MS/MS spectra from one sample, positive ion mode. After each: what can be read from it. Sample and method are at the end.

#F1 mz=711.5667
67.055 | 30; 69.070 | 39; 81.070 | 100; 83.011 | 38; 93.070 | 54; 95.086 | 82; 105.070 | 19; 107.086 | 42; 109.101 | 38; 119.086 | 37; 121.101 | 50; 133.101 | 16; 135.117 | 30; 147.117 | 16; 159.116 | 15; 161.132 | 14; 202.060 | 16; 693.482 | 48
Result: Low-mass fragments fit 161.132 C12H17+, 147.117 C11H15+, 133.101 C10H13+, 119.086 C9H11+, 109.101 C8H13+, 107.086 C8H11+, 105.070 C8H9+, 95.086 C7H11+, 93.070 C7H9+, 81.070 C6H9+, 69.070 C5H9+. Formula: undetermined. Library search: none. RT = 10.4 min

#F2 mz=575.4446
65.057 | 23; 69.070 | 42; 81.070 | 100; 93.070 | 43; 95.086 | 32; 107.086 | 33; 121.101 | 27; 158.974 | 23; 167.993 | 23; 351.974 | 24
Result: Low-mass fragments fit 107.086 C8H11+, 95.086 C7H11+, 93.070 C7H9+, 81.070 C6H9+, 69.070 C5H9+. Formula: undetermined. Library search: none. RT = 10.4 min

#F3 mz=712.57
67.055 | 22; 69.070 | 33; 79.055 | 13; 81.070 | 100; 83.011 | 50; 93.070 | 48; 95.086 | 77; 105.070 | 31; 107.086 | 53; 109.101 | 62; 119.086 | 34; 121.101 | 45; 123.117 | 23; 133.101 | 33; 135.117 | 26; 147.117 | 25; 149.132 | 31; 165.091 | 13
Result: Low-mass fragments fit 165.091 C10H13O2+, 149.132 C11H17+, 147.117 C11H15+, 133.101 C10H13+, 123.117 C9H15+, 119.086 C9H11+, 109.101 C8H13+, 107.086 C8H11+, 105.070 C8H9+, 95.086 C7H11+, 93.070 C7H9+, 81.070 C6H9+, 79.055 C6H7+, 69.070 C5H9+, 67.055 C5H7+. Formula: undetermined. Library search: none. RT = 10.4 min

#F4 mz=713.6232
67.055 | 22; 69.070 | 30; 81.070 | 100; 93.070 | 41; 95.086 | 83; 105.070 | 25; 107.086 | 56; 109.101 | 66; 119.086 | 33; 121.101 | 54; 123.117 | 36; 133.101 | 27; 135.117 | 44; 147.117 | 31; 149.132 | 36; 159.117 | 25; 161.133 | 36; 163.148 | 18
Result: Low-mass fragments fit 163.148 C12H19+, 161.133 C12H17+, 159.117 C12H15+, 149.132 C11H17+, 147.117 C11H15+, 133.101 C10H13+, 123.117 C9H15+, 119.086 C9H11+, 109.101 C8H13+, 107.086 C8H11+, 105.070 C8H9+, 95.086 C7H11+, 93.070 C7H9+, 81.070 C6H9+. Formula: undetermined. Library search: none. RT = 10.5 min

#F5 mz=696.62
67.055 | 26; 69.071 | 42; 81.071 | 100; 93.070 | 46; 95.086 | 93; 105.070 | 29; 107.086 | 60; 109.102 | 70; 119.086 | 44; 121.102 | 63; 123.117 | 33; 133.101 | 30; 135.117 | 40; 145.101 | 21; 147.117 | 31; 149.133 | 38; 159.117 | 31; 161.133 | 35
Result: Low-mass fragments fit 161.133 C12H17+, 159.117 C12H15+, 149.133 C11H17+, 147.117 C11H15+, 145.101 C11H13+, 133.101 C10H13+, 123.117 C9H15+, 119.086 C9H11+, 109.102 C8H13+, 107.086 C8H11+, 105.070 C8H9+, 95.086 C7H11+. Formula: undetermined. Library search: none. RT = 10.5 min

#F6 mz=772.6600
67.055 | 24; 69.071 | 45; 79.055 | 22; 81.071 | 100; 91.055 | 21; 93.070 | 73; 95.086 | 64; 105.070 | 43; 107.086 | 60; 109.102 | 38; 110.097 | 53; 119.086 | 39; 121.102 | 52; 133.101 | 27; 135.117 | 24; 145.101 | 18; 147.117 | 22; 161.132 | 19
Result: Low-mass fragments fit 161.132 C12H17+, 147.117 C11H15+, 145.101 C11H13+, 133.101 C10H13+, 119.086 C9H11+, 110.097 C7H12N+, 109.102 C8H13+, 107.086 C8H11+, 105.070 C8H9+, 95.086 C7H11+. Formula: undetermined. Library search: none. RT = 10.5 min

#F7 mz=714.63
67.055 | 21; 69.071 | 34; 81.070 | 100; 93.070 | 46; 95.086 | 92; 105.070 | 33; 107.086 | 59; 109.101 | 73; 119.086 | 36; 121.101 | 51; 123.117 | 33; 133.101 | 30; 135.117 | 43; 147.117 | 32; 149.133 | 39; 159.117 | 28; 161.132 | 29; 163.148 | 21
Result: Low-mass fragments fit 163.148 C12H19+, 161.132 C12H17+, 159.117 C12H15+, 149.133 C11H17+, 147.117 C11H15+, 133.101 C10H13+, 123.117 C9H15+, 119.086 C9H11+, 109.101 C8H13+, 107.086 C8H11+, 105.070 C8H9+, 95.086 C7H11+, 93.070 C7H9+, 81.070 C6H9+. Formula: undetermined. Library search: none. RT = 10.5 min

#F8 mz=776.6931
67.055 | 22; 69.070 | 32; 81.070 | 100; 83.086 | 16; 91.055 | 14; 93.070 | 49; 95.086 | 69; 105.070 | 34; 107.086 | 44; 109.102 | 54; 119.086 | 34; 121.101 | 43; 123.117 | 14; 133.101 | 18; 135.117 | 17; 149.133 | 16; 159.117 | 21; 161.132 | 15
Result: Low-mass fragments fit 159.117 C12H15+, 149.133 C11H17+, 133.101 C10H13+, 123.117 C9H15+, 119.086 C9H11+, 109.102 C8H13+, 107.086 C8H11+, 105.070 C8H9+, 95.086 C7H11+, 93.070 C7H9+, 91.055 C7H7+, 83.086 C6H11+, 81.070 C6H9+. Formula: undetermined. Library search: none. RT = 10.5 min

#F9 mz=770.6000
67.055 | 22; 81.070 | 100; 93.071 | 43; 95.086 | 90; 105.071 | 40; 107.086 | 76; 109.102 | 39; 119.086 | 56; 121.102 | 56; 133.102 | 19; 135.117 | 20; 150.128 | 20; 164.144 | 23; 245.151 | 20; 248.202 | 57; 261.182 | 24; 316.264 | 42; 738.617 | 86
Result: Low-mass fragments fit 164.144 C11H18N+, 150.128 C10H16N+, 133.102 C10H13+, 119.086 C9H11+, 109.102 C8H13+, 107.086 C8H11+, 95.086 C7H11+, 81.070 C6H9+. Formula: undetermined. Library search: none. RT = 10.6 min

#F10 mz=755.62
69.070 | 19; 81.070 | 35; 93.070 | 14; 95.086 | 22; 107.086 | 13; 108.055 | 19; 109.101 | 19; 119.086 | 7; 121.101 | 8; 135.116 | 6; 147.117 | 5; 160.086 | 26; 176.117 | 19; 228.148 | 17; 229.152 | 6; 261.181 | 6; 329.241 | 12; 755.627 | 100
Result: Low-mass fragments fit 147.117 C11H15+, 119.086 C9H11+, 109.101 C8H13+, 107.086 C8H11+, 95.086 C7H11+, 93.070 C7H9+, 81.070 C6H9+, 69.070 C5H9+. Formula: undetermined. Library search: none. RT = 10.6 min

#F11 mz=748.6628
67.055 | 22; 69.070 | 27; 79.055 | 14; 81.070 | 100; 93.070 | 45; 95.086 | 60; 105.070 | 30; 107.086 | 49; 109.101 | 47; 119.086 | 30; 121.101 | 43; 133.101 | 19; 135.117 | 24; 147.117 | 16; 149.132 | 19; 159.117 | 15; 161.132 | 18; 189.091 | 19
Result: Low-mass fragments fit 161.132 C12H17+, 159.117 C12H15+, 149.132 C11H17+, 147.117 C11H15+, 133.101 C10H13+, 119.086 C9H11+, 109.101 C8H13+, 107.086 C8H11+, 105.070 C8H9+, 95.086 C7H11+, 93.070 C7H9+, 81.070 C6H9+, 79.055 C6H7+. Formula: undetermined. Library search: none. RT = 10.6 min

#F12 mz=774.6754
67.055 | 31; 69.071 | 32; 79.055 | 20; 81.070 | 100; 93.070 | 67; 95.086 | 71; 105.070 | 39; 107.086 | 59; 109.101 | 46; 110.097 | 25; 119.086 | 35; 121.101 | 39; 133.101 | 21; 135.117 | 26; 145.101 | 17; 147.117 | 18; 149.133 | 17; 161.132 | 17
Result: Low-mass fragments fit 161.132 C12H17+, 149.133 C11H17+, 147.117 C11H15+, 145.101 C11H13+, 133.101 C10H13+, 119.086 C9H11+, 109.101 C8H13+, 107.086 C8H11+, 105.070 C8H9+, 95.086 C7H11+, 93.070 C7H9+, 81.070 C6H9+. Formula: undetermined. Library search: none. RT = 10.6 min

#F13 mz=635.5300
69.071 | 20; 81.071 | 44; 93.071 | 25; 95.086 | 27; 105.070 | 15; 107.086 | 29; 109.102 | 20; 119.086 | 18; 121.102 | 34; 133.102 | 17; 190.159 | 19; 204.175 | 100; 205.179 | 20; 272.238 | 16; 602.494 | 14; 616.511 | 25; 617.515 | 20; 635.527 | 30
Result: Low-mass fragments fit 133.102 C10H13+, 119.086 C9H11+, 109.102 C8H13+. Formula: undetermined. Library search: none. RT = 10.6 min

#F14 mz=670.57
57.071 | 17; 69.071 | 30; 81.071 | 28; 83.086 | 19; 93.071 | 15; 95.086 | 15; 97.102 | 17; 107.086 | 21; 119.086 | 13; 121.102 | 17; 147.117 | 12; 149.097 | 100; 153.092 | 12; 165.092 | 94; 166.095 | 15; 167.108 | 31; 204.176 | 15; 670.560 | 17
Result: Low-mass fragments fit 153.092 C9H13O2+, 147.117 C11H15+. Formula: undetermined. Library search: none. RT = 10.6 min

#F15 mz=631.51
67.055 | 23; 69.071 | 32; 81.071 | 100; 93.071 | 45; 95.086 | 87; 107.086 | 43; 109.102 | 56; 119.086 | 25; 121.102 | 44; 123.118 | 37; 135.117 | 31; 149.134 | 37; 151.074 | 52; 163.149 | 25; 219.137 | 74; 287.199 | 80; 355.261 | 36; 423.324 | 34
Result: Low-mass fragments fit 163.149 C12H19+. Formula: undetermined. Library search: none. RT = 10.6 min

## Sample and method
Source: Euphorbiaceae
Acquired on: Q-Exactive Plus
Preparation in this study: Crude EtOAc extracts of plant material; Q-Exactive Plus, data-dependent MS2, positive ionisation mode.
Extract: ethyl acetate
Setting: New Caledonia
Method: Q-Exactive Plus, ddMS2, positive mode
Material: plant crude extract
Title: New Caledonian Euphorbiaceae part1
Tags: euphorbiaceae, new-caledonia
MassIVE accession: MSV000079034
